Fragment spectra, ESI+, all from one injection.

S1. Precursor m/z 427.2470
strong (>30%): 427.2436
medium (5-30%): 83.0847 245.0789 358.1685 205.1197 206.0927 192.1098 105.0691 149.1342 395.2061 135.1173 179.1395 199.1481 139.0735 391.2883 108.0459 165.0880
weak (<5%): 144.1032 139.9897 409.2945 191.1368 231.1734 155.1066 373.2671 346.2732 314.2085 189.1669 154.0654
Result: By mass alone: 155.1066 C9H15O2+.

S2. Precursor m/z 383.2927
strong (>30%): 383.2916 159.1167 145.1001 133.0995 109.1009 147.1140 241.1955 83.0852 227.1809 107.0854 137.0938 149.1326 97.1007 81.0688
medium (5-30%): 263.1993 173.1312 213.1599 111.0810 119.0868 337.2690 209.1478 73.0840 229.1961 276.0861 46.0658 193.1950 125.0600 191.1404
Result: By mass alone: 159.1167 C12H15+, 149.1326 C11H17+, 125.0600 C7H9O2+, 109.1009 C8H13+, 107.0854 C8H11+, 97.1007 C7H13+, 83.0852 C6H11+.

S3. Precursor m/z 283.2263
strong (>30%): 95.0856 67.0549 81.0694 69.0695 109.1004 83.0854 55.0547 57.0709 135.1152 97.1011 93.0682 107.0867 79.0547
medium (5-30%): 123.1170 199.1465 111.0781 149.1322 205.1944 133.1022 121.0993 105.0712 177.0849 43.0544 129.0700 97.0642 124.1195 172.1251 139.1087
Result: A weak lead: MG 14:1, C17H32O4, [M+H-H2O]+. Estimated probability 0.53.
Annotated peaks: 43.0544 C3H7+; 55.0547 C4H7+; 67.0549 C5H7+; 69.0695 C5H9+; 79.0547 C6H7+; 81.0694 C6H9+; 83.0854 C6H11+; 95.0856 C7H11+ loss of C10H20O3; 97.0642 C6H9O+ loss of C11H22O2; 97.1011 C7H13+ loss of C10H18O3; 109.1004 C8H13+ loss of C9H18O3; 123.1170 C9H15+ loss of C8H16O3; 129.0700 C10H9+ loss of C7H22O3; 149.1322 C11H17+ loss of C6H14O3; 205.1944 C15H25+ loss of C2H6O3

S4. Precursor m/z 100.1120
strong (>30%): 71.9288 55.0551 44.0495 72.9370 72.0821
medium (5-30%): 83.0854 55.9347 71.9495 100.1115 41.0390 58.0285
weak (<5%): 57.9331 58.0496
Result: Ion C6H14N+, likely [M+H]+ of C6H13N; structure open.

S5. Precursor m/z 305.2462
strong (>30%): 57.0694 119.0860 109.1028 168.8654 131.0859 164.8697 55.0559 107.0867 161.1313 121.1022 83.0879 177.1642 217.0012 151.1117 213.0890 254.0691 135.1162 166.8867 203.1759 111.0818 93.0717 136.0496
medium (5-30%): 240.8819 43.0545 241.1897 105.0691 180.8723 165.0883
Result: By mass alone: 151.1117 C10H15O+, 135.1162 C10H15+, 57.0694 C4H9+, 43.0545 C3H7+.

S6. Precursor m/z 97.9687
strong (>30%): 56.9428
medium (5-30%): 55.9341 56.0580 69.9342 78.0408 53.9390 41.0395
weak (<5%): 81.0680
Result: Likely inorganic or metal-containing ion. Estimated probability 0.80.

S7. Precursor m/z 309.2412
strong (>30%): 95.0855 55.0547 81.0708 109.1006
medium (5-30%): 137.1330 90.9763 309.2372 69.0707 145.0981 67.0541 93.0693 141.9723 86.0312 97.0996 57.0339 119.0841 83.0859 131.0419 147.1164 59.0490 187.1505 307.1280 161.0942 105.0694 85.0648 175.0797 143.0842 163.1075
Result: By mass alone: 147.1164 C11H15+, 109.1006 C8H13+, 105.0694 C8H9+, 95.0855 C7H11+, 93.0693 C7H9+, 85.0648 C5H9O+, 83.0859 C6H11+, 67.0541 C5H7+, 59.0490 C3H7O+.

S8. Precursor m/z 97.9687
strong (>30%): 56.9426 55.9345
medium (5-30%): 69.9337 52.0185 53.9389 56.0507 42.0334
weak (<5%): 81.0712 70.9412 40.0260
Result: Likely inorganic or metal-containing ion. Estimated probability 0.80.

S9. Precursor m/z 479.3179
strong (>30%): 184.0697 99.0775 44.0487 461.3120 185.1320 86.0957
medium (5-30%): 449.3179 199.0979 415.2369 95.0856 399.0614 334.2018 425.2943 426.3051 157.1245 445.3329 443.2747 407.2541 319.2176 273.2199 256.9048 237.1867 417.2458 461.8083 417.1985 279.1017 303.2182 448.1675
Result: By mass alone: 95.0856 C7H11+.

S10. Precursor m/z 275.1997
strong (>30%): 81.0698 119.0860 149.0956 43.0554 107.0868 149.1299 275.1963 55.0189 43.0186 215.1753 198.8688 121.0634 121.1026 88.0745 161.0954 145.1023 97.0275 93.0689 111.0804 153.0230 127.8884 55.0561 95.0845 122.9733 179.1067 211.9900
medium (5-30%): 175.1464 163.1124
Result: By mass alone: 161.0954 C11H13O+, 149.0956 C10H13O+, 111.0804 C7H11O+, 81.0698 C6H9+.

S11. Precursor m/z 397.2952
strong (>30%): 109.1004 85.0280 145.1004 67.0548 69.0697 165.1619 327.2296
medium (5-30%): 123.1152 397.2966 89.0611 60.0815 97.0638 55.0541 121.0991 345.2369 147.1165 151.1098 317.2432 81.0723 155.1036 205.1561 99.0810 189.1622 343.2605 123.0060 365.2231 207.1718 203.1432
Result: Tentative composition C23H41O5+.

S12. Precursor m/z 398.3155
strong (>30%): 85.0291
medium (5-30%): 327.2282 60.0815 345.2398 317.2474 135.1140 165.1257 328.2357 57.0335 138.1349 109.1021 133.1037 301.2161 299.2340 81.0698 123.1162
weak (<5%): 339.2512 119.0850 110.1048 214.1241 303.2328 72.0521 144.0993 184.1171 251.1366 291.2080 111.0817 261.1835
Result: By mass alone: 123.1162 C9H15+, 81.0698 C6H9+, 57.0335 C3H5O+.

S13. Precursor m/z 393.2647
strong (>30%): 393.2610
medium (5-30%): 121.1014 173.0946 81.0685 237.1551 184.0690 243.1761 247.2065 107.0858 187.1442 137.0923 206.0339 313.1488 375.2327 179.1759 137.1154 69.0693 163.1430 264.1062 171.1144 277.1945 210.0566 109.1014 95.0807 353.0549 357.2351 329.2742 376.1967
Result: Precursor loses C6H10O4 to 247.2065. By mass alone: 121.1014 C9H13+, 109.1014 C8H13+, 107.0858 C8H11+.

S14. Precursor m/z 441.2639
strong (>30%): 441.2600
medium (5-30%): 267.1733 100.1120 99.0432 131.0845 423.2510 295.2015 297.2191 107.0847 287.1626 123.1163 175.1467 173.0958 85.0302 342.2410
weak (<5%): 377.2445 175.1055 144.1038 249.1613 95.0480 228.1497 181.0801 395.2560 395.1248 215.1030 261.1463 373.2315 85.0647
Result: By mass alone: 123.1163 C9H15+, 100.1120 C6H14N+, 85.0647 C5H9O+.

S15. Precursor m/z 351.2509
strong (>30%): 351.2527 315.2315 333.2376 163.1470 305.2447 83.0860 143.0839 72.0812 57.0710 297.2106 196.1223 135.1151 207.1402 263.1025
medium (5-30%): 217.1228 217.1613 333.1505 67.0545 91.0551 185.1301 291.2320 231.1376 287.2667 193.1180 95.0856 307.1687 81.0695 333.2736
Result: Precursor loses CH2O2 to 305.2447. By mass alone: 95.0856 C7H11+, 81.0695 C6H9+, 67.0545 C5H7+.

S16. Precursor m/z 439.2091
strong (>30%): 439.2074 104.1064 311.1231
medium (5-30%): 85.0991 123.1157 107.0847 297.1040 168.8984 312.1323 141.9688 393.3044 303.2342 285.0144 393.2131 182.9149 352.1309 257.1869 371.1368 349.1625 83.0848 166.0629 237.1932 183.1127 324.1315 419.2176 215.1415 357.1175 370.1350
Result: Tentative composition C24H32NaO6+.

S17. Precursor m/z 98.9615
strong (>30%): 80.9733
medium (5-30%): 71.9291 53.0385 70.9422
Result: Likely inorganic or metal-containing ion. Estimated probability 0.80.

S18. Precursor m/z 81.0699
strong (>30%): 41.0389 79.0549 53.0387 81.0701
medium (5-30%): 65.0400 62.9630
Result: Tentative composition C6H9+. Estimated probability 0.73.
Annotated peaks: 41.0389 C3H5+ loss of C3H4; 53.0387 C4H5+ loss of C2H4; 81.0701 precursor

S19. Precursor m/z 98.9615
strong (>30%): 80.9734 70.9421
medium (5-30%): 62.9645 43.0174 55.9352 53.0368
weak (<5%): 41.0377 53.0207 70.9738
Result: Likely inorganic or metal-containing ion. Estimated probability 0.80.

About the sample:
Source: Homo sapiens
MS platform: 6545 Q-TOF LC/MS
Study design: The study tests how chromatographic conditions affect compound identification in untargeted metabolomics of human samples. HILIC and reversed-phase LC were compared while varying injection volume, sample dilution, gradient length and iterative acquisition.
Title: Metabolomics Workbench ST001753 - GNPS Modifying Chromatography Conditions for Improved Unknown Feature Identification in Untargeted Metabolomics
